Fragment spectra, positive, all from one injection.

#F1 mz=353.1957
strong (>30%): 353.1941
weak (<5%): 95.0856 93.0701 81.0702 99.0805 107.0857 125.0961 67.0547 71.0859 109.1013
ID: C19H29O6+; most likely C19H28O6 as [M+H]+. No structure assigned. This scan alone may not settle the call. Confidence 0.71. RT 3.3 min.
Assigned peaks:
  353.1941: C19H29O6+ precursor
  125.0961: C8H13O+
  109.1013: C8H13+
  107.0857: C8H11+
  99.0805: C6H11O+
  95.0856: C7H11+
  93.0701: C7H9+
  81.0702: C6H9+
  71.0859: C5H11+
  67.0547: C5H7+

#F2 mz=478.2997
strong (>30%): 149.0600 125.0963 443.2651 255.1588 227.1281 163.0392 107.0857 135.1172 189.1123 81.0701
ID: Best ion formula, uncertain: C23H44NO9+. RT 3.4 min.
Assigned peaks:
  443.2651: C23H39O8+ loss of H2O + NH3
  255.1588: C14H23O4+
  227.1281: C12H19O4+
  189.1123: C9H17O4+
  163.0392: C9H7O3+
  149.0600: C9H9O2+
  135.1172: C10H15+
  125.0963: C8H13O+
  107.0857: C8H11+
  81.0701: C6H9+

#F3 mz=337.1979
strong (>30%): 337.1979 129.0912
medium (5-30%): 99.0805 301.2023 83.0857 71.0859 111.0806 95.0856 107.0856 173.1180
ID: Best ion formula, uncertain: C17H30NaO5+. Another ion of the same compound would help confirm this. Confidence 0.80. RT 3.3 min.
Assigned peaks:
  337.1979: C17H30NaO5+ precursor
  301.2023: C16H29O5+ loss of CHNa
  173.1180: C9H17O3+ loss of C8H13NaO2
  129.0912: C7H13O2+
  111.0806: C7H11O+
  107.0856: C8H11+
  99.0805: C6H11O+
  95.0856: C7H11+
  83.0857: C6H11+
  71.0859: C5H11+

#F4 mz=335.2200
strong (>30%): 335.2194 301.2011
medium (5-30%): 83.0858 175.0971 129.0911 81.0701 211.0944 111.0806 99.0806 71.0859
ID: Best ion formula, uncertain: C18H32NaO4+. Confidence 0.88. RT 3.4 min.
Assigned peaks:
  335.2194: C18H32NaO4+ precursor
  211.0944: C9H16NaO4+ loss of C9H16
  175.0971: C8H15O4+ loss of C10H17Na
  129.0911: C7H13O2+
  111.0806: C7H11O+
  99.0806: C6H11O+
  83.0858: C6H11+
  81.0701: C6H9+
  71.0859: C5H11+

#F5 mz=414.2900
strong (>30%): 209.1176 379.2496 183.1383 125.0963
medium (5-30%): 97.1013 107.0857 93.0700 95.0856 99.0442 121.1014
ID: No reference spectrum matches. No confident formula. Small ions: 121.1014 C9H13+, 107.0857 C8H11+, 97.1013 C7H13+, 95.0856 C7H11+, 93.0700 C7H9+. RT 3.3 min.

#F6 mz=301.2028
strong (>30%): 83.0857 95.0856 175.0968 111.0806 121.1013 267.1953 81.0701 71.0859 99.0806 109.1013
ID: Best ion formula, uncertain: C16H29O5+. Confidence 0.51. RT 3.4 min.
Assigned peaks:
  175.0968: C8H15O4+ loss of C8H14O
  121.1013: C9H13+ loss of C7H16O5
  111.0806: C7H11O+ loss of C9H18O4
  109.1013: C8H13+ loss of C8H16O5
  99.0806: C6H11O+
  95.0856: C7H11+
  83.0857: C6H11+
  81.0701: C6H9+
  71.0859: C5H11+

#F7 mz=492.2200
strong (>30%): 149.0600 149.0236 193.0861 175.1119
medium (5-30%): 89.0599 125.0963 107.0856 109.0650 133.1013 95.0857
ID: C25H34NO9+; most likely C25H30O9 as [M+NH4]+. No structure assigned. Confidence 0.76. RT 3.2 min.
Assigned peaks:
  193.0861: C11H13O3+
  175.1119: C12H15O+
  149.0600: C9H9O2+
  149.0236: C8H5O3+
  133.1013: C10H13+
  125.0963: C8H13O+
  109.0650: C7H9O+
  107.0856: C8H11+
  95.0857: C7H11+
  89.0599: C4H9O2+
Structure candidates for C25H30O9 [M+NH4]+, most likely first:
  O=C(OCCOCCOCCOCCOCCOC(=O)c1ccccc1)C(=O)c1ccccc1 0.25
  none of these 0.75

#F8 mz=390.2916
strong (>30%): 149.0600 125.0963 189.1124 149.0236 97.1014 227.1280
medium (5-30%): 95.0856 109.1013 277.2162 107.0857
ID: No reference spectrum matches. No confident formula. Small ions: 109.1013 C8H13+, 107.0857 C8H11+, 97.1014 C7H13+, 95.0856 C7H11+. RT 3.3 min.

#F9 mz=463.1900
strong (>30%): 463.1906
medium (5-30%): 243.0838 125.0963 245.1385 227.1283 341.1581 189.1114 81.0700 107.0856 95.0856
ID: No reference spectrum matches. Ranked ion formulas (unconfirmed): C19H31N2O11+ 0.12. Small ions: 107.0856 C8H11+, 95.0856 C7H11+, 81.0700 C6H9+. RT 3.4 min.

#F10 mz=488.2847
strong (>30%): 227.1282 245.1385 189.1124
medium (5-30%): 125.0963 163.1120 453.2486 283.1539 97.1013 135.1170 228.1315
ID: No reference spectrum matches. Ranked ion formulas (unconfirmed): C24H42NO9+ 0.42. Mass differences fit H2O + NH3 to 453.2486. Small ions: 135.1170 C10H15+, 97.1013 C7H13+. RT 3.3 min.

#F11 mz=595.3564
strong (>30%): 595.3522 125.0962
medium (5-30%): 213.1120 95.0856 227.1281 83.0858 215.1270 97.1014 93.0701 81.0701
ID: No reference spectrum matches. No confident formula. Small ions: 97.1014 C7H13+, 95.0856 C7H11+, 93.0701 C7H9+, 83.0858 C6H11+, 81.0701 C6H9+. RT 3.3 min.

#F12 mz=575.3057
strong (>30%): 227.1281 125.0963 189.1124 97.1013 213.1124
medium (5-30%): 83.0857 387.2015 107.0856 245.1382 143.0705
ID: Best ion formula, uncertain: C28H47O12+. RT 3.4 min.
Assigned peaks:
  387.2015: C19H31O8+ loss of C9H16O4
  245.1382: C12H21O5+
  227.1281: C12H19O4+
  213.1124: C11H17O4+
  189.1124: C9H17O4+
  143.0705: C7H11O3+
  125.0963: C8H13O+
  107.0856: C8H11+
  97.1013: C7H13+
  83.0857: C6H11+

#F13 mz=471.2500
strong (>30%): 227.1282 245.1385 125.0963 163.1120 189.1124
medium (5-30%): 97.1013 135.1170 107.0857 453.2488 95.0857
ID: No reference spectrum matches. Ranked ion formulas (unconfirmed): C26H35N2O6+ 0.10. Small ions: 135.1170 C10H15+, 107.0857 C8H11+, 97.1013 C7H13+, 95.0857 C7H11+. RT 3.3 min.

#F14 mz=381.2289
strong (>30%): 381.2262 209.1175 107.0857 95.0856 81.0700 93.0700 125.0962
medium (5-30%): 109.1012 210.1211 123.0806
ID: Best ion formula, uncertain: C21H33O6+. Confidence 0.64. RT 3.3 min.
Assigned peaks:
  381.2262: C21H33O6+ precursor
  209.1175: C12H17O3+ loss of C9H16O3
  125.0962: C8H13O+
  109.1012: C8H13+
  107.0857: C8H11+
  95.0856: C7H11+
  93.0700: C7H9+
  81.0700: C6H9+

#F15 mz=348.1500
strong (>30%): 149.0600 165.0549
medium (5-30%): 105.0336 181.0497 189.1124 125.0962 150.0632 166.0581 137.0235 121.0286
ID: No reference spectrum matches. No confident formula. RT 3.3 min.

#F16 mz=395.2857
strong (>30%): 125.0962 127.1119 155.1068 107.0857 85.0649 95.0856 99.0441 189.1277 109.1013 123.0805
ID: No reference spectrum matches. No confident formula. Small ions: 109.1013 C8H13+, 107.0857 C8H11+, 95.0856 C7H11+. RT 3.2 min.

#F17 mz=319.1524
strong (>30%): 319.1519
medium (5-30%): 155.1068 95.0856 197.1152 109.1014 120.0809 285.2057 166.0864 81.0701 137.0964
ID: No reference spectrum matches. No confident formula. Small ions: 120.0809 C8H10N+, 109.1014 C8H13+, 95.0856 C7H11+, 81.0701 C6H9+. RT 3.2 min.

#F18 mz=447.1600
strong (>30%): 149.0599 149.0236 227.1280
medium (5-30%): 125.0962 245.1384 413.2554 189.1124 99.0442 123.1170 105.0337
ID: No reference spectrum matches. Ranked ion formulas (unconfirmed): C30H23O4+ 0.32; C18H27N2O11+ 0.18. Small ions: 123.1170 C9H15+. RT 3.2 min.

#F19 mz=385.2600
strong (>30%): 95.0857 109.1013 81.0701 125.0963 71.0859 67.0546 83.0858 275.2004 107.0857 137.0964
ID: Best ion formula, uncertain: C21H37O6+. Confidence 0.74. RT 3.2 min.
Assigned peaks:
  275.2004: C18H27O2+ loss of C3H10O4
  137.0964: C9H13O+
  125.0963: C8H13O+
  109.1013: C8H13+
  107.0857: C8H11+
  95.0857: C7H11+
  83.0858: C6H11+
  81.0701: C6H9+
  71.0859: C5H11+
  67.0546: C5H7+

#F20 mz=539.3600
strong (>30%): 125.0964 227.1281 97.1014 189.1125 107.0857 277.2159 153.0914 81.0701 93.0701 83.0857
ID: Best ion formula, uncertain: C30H51O8+. Confidence 0.88. RT 3.4 min.
Assigned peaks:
  277.2159: C18H29O2+
  227.1281: C12H19O4+
  189.1125: C9H17O4+
  153.0914: C9H13O2+
  125.0964: C8H13O+
  107.0857: C8H11+
  97.1014: C7H13+
  93.0701: C7H9+
  83.0857: C6H11+
  81.0701: C6H9+

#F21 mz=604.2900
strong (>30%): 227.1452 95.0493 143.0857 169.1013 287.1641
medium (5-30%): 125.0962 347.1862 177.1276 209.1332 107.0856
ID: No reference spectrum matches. No confident formula. Small ions: 169.1013 C13H13+, 143.0857 C11H11+, 107.0856 C8H11+. RT 3.3 min.

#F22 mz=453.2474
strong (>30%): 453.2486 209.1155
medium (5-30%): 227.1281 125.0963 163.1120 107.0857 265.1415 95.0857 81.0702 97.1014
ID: The ion is C24H37O8+. Another ion of the same compound would help confirm this. Confidence 0.92. RT 3.3 min.
Assigned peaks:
  453.2486: C24H37O8+ precursor
  227.1281: C12H19O4+
  163.1120: C11H15O+
  125.0963: C8H13O+
  107.0857: C8H11+
  97.1014: C7H13+
  95.0857: C7H11+
  81.0702: C6H9+

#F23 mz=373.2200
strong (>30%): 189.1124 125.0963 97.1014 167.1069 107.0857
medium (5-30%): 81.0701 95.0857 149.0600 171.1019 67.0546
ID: C19H33O7+; most likely C19H32O7 as [M+H]+. No structure assigned. This scan alone may not settle the call. Confidence 0.73. RT 3.3 min.
Assigned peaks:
  189.1124: C9H17O4+ loss of C10H16O3
  171.1019: C9H15O3+
  167.1069: C10H15O2+
  149.0600: C9H9O2+
  125.0963: C8H13O+
  107.0857: C8H11+
  97.1014: C7H13+
  95.0857: C7H11+
  81.0701: C6H9+
  67.0546: C5H7+

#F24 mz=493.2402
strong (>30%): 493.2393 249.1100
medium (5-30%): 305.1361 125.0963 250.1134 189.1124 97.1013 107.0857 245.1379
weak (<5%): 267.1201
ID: C24H38NaO9+; most likely C24H38O9 as [M+Na]+. No structure assigned. Confidence 0.86. RT 3.3 min.
Assigned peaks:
  493.2393: C24H38NaO9+ precursor
  305.1361: C15H22NaO5+ loss of C9H16O4
  267.1201: C12H20NaO5+
  249.1100: C12H18NaO4+
  189.1124: C9H17O4+
  125.0963: C8H13O+
  107.0857: C8H11+
  97.1013: C7H13+

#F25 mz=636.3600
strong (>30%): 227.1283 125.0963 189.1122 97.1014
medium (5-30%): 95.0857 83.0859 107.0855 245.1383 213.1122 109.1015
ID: C30H54NO13+; most likely C30H50O13 as [M+NH4]+. No structure assigned. Confidence 0.84. RT 3.4 min.
Assigned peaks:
  245.1383: C12H21O5+
  227.1283: C12H19O4+
  213.1122: C11H17O4+
  189.1122: C9H17O4+
  125.0963: C8H13O+
  109.1015: C8H13+
  107.0855: C8H11+
  97.1014: C7H13+
  95.0857: C7H11+
  83.0859: C6H11+

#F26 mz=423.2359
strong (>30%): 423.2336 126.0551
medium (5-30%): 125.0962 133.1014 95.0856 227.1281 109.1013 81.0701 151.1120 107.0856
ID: Best ion formula, uncertain: C21H36NaO7+. This scan alone may not settle the call. Confidence 0.57. RT 3.3 min.
Assigned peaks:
  423.2336: C21H36NaO7+ precursor
  227.1281: C12H19O4+ loss of C9H17NaO3
  151.1120: C10H15O+
  133.1014: C10H13+
  125.0962: C8H13O+
  109.1013: C8H13+
  107.0856: C8H11+
  95.0856: C7H11+
  81.0701: C6H9+

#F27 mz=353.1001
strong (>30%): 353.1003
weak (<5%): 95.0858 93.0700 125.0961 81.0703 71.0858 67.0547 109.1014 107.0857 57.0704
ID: Best ion formula, uncertain: C18H18NaO6+. Confidence 0.56. RT 3.3 min.
Assigned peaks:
  353.1003: C18H18NaO6+ precursor
  125.0961: C8H13O+
  109.1014: C8H13+
  107.0857: C8H11+
  95.0858: C7H11+
  93.0700: C7H9+
  81.0703: C6H9+
  71.0858: C5H11+
  67.0547: C5H7+
  57.0704: C4H9+

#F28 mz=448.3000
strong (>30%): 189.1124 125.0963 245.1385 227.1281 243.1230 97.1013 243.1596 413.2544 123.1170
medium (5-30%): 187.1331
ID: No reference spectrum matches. No confident formula. Small ions: 123.1170 C9H15+, 97.1013 C7H13+. RT 3.3 min.

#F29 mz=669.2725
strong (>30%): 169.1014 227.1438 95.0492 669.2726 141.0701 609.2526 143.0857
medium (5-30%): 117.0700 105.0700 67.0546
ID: C30H46NaO15+; most likely C30H46O15 as [M+Na]+. No structure assigned. Another ion of the same compound would help confirm this. Confidence 0.86. RT 3.3 min.
Assigned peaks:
  669.2726: C30H46NaO15+ precursor
  609.2526: C28H42NaO13+ loss of C2H4O2
  227.1438: C16H19O+
  169.1014: C13H13+
  143.0857: C11H11+
  141.0701: C11H9+
  117.0700: C9H9+
  105.0700: C8H9+
  95.0492: C6H7O+
  67.0546: C5H7+

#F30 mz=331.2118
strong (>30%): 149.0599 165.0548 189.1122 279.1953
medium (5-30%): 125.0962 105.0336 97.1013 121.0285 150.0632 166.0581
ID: C17H31O6+; most likely C17H30O6 as [M+H]+. No structure assigned. Confidence 0.74. RT 3.3 min.
Assigned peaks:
  189.1122: C9H17O4+ loss of C8H14O2
  165.0548: C9H9O3+ loss of C8H22O3
  149.0599: C9H9O2+ loss of C8H22O4
  125.0962: C8H13O+
  121.0285: C7H5O2+
  105.0336: C7H5O+
  97.1013: C7H13+

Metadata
Species: Homo sapiens
Mass spectrometer: Q Exactive
Extract: ethanol-water (9:1)
Material: arm skin swab
Method: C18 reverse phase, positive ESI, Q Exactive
Time: day 1
Keywords: SEED, untargeted metabolomics, fecal
